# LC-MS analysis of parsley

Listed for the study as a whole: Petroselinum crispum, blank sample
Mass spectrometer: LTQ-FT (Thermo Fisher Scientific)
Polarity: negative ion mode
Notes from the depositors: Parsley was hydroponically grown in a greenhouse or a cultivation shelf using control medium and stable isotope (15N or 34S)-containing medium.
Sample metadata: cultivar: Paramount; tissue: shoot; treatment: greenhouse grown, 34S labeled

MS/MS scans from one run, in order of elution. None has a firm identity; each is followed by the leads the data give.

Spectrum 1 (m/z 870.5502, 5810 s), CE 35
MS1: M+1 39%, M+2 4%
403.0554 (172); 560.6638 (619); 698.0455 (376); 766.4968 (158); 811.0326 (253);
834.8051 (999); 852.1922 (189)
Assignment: Ion formula probably C46H81NO12P-. Some main peaks are unassigned, so the spectrum may be mixed.

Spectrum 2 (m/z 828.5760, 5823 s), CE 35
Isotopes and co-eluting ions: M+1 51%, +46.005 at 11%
279.2835 (17); 281.3323 (29); 422.4136 (11); 498.3654 (12); 507.3688 (11);
598.1902 (20); 729.7821 (18); 768.5343 (999) C43H77O9P-•; 781.8380 (16); 784.6217 (19);
810.5930 (25)
Assignment: A weak lead: PC 36:3, C44H82NO8P, [M+HCOO]-. Estimated probability 0.70.

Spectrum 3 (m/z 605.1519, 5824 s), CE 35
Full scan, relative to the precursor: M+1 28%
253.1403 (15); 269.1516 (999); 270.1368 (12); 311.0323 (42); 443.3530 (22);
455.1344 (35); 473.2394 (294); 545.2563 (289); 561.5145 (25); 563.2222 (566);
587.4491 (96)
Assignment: The ion is C28H29O15-. A better scan would help confirm this. Some main peaks are unassigned, so the spectrum may be mixed.

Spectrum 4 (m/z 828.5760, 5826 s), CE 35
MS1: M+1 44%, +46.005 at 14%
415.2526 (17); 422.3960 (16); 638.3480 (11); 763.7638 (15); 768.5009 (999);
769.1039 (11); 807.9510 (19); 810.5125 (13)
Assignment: Ion formula probably C45H83NO10P-.

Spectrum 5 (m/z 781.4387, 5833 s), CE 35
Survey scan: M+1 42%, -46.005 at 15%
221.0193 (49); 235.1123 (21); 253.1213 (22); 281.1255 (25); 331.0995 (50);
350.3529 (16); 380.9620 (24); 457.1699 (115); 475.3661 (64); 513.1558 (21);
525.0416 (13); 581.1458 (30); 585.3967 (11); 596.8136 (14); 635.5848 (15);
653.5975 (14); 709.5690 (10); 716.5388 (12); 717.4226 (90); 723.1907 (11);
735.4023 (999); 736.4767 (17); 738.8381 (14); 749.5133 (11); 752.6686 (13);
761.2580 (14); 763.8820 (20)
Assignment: Ion formula probably C41H65O14-. A better scan would help confirm this.

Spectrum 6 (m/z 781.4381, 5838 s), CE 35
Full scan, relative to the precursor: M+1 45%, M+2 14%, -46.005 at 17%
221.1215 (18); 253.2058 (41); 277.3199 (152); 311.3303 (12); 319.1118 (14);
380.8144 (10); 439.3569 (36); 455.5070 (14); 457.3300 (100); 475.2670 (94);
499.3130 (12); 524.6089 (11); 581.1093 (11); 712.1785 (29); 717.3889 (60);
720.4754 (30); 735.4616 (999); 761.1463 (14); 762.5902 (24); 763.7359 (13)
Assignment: Ion formula probably C41H65O14-. A better scan would help confirm this. Some main peaks are unassigned, so the spectrum may be mixed.

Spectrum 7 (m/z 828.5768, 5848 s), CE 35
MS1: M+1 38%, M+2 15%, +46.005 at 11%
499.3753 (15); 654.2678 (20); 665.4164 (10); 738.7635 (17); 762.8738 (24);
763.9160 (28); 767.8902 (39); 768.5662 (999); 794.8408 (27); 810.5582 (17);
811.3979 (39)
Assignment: Ion formula probably C45H83NO10P-.

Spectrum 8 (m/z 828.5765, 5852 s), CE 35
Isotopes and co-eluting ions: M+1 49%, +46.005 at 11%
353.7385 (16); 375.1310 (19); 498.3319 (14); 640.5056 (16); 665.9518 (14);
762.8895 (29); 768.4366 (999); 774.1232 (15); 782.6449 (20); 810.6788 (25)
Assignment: Ion formula probably C45H83NO10P-. Some main peaks are unassigned, so the spectrum may be mixed.
